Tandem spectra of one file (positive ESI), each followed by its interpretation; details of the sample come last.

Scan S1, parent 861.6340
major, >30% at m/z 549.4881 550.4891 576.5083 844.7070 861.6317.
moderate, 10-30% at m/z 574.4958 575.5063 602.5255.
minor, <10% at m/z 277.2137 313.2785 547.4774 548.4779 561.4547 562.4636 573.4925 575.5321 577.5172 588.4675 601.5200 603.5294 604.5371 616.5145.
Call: Tentative composition C53H90KO6+. RT 582 s.

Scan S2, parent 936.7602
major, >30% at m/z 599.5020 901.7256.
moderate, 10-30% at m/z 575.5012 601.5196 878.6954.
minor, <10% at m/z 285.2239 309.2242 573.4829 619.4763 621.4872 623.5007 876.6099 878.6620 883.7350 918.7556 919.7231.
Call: Precursor loses H2O + NH3 to 901.7256. Tentative composition C59H102NO7+. RT 540 s.

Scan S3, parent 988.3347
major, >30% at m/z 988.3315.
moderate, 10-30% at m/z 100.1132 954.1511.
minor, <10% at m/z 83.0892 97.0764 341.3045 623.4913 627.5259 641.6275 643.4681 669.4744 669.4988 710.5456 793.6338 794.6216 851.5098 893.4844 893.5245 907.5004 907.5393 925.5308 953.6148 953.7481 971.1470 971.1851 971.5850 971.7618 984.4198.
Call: By mass alone: 100.1132 C6H14N+, 97.0764 C5H9N2+. Formula: undetermined. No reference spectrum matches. RT 566 s.

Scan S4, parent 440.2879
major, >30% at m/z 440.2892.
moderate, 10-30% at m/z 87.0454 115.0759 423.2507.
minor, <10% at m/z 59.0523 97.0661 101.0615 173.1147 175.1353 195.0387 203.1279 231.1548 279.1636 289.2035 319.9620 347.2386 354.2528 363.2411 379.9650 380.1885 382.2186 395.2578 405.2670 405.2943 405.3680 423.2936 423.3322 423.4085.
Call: By mass alone: 97.0661 C6H9O+, 87.0454 C4H7O2+. Formula: undetermined. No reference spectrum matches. RT 724 s.

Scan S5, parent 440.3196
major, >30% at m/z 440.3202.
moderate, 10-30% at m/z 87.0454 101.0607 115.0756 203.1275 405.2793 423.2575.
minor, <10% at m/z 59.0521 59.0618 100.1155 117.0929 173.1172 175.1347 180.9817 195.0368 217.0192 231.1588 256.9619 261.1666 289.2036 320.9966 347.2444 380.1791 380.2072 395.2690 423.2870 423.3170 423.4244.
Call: By mass alone: 101.0607 C5H9O2+, 87.0454 C4H7O2+. Formula: undetermined. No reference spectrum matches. RT 914 s.

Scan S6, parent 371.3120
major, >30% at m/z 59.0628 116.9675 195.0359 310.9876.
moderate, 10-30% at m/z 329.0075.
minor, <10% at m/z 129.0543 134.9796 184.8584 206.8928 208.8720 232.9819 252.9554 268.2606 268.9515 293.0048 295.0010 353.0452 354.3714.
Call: Tentative composition C22H43O4+. This spectrum alone may not be enough to confirm it. Much of the strong signal is not assigned to this ion. RT 932 s.

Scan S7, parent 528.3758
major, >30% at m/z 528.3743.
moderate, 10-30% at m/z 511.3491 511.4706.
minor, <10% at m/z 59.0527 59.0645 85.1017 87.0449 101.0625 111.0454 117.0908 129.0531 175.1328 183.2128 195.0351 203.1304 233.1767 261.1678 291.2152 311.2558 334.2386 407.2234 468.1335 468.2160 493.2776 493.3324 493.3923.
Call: Precursor loses NH3 to 511.3491. By mass alone: 87.0449 C4H7O2+. Formula: undetermined. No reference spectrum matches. RT 882 s.

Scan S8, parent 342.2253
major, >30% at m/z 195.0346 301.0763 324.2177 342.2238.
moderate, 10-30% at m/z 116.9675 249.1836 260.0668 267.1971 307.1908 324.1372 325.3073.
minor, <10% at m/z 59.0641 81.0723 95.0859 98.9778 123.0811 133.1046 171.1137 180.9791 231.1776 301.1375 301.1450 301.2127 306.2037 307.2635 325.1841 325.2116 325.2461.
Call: Precursor loses H2O to 324.2177, H2O + NH3 to 307.1908. By mass alone: 95.0859 C7H11+. Formula: undetermined. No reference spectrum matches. RT 870 s.

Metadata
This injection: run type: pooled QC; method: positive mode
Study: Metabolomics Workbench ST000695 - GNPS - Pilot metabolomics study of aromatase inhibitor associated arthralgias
